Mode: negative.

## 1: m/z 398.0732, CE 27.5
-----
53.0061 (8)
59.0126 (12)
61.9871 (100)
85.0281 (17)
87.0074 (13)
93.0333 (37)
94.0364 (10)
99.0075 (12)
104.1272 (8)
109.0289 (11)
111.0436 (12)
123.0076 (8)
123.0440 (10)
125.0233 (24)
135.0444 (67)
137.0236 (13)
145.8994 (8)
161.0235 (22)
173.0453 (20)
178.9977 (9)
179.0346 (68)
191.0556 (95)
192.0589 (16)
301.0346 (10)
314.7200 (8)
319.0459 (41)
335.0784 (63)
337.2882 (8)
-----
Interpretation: Ion formula C16H16NO11-; adduct and structure open. Class: Organooxygen compounds. (p = 0.96).
Annotated peaks: m/z 109.0289 C6H5O2-; m/z 135.0444 C8H7O2-; m/z 137.0236 C7H5O3-; m/z 161.0235 C9H5O3-; m/z 173.0453 C7H9O5-; m/z 179.0346 C9H7O4-; m/z 191.0556 C7H11O6-; m/z 301.0346 C15H9O7-; m/z 319.0459 C15H11O8-

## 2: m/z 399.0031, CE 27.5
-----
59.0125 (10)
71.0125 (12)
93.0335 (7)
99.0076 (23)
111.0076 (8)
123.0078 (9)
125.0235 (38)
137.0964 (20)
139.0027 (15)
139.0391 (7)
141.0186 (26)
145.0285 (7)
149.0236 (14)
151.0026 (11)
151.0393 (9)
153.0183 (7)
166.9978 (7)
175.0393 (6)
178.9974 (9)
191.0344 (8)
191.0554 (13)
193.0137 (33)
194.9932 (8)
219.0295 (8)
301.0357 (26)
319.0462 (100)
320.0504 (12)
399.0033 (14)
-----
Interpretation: Tentative composition C15H11O11S-. (p = 0.63).
Candidates for C15H12O11S [M-H]-, with the chance of each: 0.15 O=C1c2c(O)cc(O)cc2OC(c2cc(O)c(OS(=O)(=O)O)c(O)c2)C1O; 0.85 other
Annotated peaks: m/z 125.0235 C6H5O3-; m/z 139.0391 C7H7O3-; m/z 141.0186 C6H5O4-; m/z 145.0285 C9H5O2-; m/z 149.0236 C8H5O3-; m/z 151.0393 C8H7O3-; m/z 175.0393 C10H7O3-; m/z 191.0344 C10H7O4-; m/z 193.0137 C9H5O5-; m/z 219.0295 C11H7O5-; m/z 301.0357 C15H9O7-; m/z 319.0462 C15H11O8-; m/z 399.0033 precursor

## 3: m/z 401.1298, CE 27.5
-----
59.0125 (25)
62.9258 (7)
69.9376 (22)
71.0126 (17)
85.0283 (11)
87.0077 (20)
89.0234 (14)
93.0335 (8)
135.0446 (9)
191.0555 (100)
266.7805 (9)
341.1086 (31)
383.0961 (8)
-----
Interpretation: Tentative composition C14H25O13-. Class: Organooxygen compounds. (p = 0.65).
Annotated peaks: m/z 135.0446 C8H7O2-; m/z 191.0555 C7H11O6-; m/z 341.1086 C12H21O11-

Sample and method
Source given for the study: Kadsura longipedunculata
Acquired on: Q Exactive
Project: Reference metabolome of Kadsura longipedunculata, several tissues, redundant spectra removed
